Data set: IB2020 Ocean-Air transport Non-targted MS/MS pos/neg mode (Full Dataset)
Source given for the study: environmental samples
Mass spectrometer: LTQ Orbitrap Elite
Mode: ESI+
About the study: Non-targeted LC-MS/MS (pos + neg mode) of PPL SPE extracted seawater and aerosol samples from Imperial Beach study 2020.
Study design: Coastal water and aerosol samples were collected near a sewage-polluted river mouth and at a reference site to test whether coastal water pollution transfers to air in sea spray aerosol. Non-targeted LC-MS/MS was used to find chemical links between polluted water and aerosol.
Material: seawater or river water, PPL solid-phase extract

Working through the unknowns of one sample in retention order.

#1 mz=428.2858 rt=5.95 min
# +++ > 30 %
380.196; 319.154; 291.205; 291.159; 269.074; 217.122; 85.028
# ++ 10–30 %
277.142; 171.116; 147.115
Composition C19H42NO9+; not identified further. This scan alone may not settle the call.

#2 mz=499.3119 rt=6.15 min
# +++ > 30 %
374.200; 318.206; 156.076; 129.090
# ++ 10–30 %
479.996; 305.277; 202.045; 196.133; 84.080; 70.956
Low-mass fragments fit 156.076 C6H10N3O2+, 129.090 C7H13O2+, 84.080 C5H10N+. Commonly read as 84.080 (lysine or pipecolate immonium), though other structures fit. No formula scored well. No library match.

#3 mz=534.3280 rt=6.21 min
# +++ > 30 %
163.075 [C10H11O2+]
# ++ 10–30 %
89.059 [C4H9O2+]
# + ≤ 10 %
529.952; 527.996; 480.337; 264.008; 234.020; 177.111; 133.086 [C6H13O3+]; 115.075
Best ion formula, uncertain: C26H48NO10+. Another ion of the same compound would help confirm this.

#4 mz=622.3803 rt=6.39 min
# +++ > 30 %
163.075 [C10H11O2+]
# ++ 10–30 %
89.059 [C4H9O2+]
# + ≤ 10 %
373.176; 343.822; 275.289; 260.797; 222.049; 196.014; 177.112 [C8H17O4+]; 133.086 [C6H13O3+]
Best ion formula, uncertain: C30H56NO12+. Another ion of the same compound would help confirm this.

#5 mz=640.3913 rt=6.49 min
# +++ > 30 %
640.385 [C30H58NO13+ (precursor)]
# ++ 10–30 %
515.235; 133.086 [C6H13O3+]; 121.065 [C8H9O+]; 89.060 [C4H9O2+]
# + ≤ 10 %
515.290; 514.293; 283.894; 189.901; 165.091 [C10H13O2+]
Best ion formula, uncertain: C30H58NO13+.

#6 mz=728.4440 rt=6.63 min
# +++ > 30 %
165.091 [C10H13O2+]; 133.085 [C6H13O3+]; 121.064 [C8H9O+]; 89.059 [C4H9O2+]
# ++ 10–30 %
147.080 [C10H11O+]; 87.043 [C4H7O2+]
# + ≤ 10 %
209.117 [C12H17O3+]; 177.112 [C8H17O4+]; 163.074 [C10H11O2+]; 93.069 [C7H9+]
Tentatively OCCOCCOCCOCCOCCOCCOCCOCCOCCOCCOCCOCCOCCOCCOc1ccccc1 (C34H62O15, [M+NH4]+). Likely class: Phenol ethers.
Structure candidates for C34H62O15 [M+NH4]+, most likely first: OCCOCCOCCOCCOCCOCCOCCOCCOCCOCCOCCOCCOCCOCCOc1ccccc1, p=62%; not listed, p=38%

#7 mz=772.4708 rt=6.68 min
# +++ > 30 %
165.090 [C10H13O2+]; 133.085 [C6H13O3+]; 121.064 [C8H9O+]; 89.059 [C4H9O2+]
# ++ 10–30 %
163.075 [C10H11O2+]; 147.080 [C10H11O+]; 87.044 [C4H7O2+]
# + ≤ 10 %
209.116 [C12H17O3+]; 177.111 [C8H17O4+]; 139.075 [C8H11O2+]
Likely OCCOCCOCCOCCOCCOCCOCCOCCOCCOCCOCCOCCOCCOCCOCCOc1ccccc1 (C36H66O16, [M+NH4]+). Likely class: Phenol ethers.
Structure candidates for C36H66O16 [M+NH4]+, most likely first: OCCOCCOCCOCCOCCOCCOCCOCCOCCOCCOCCOCCOCCOCCOCCOc1ccccc1, p=72%; not listed, p=28%

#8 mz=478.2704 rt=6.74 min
# +++ > 30 %
353.185 [C21H25N2O3+]
# ++ 10–30 %
478.265 [C28H36N3O4+ (precursor)]; 335.175 [C21H23N2O2+]
# + ≤ 10 %
432.284; 323.175; 172.075 [C11H10NO+]; 160.075 [C10H10NO+]; 156.077; 126.091
Likely formula C28H35N3O4 ([M+H]+, ion C28H36N3O4+).
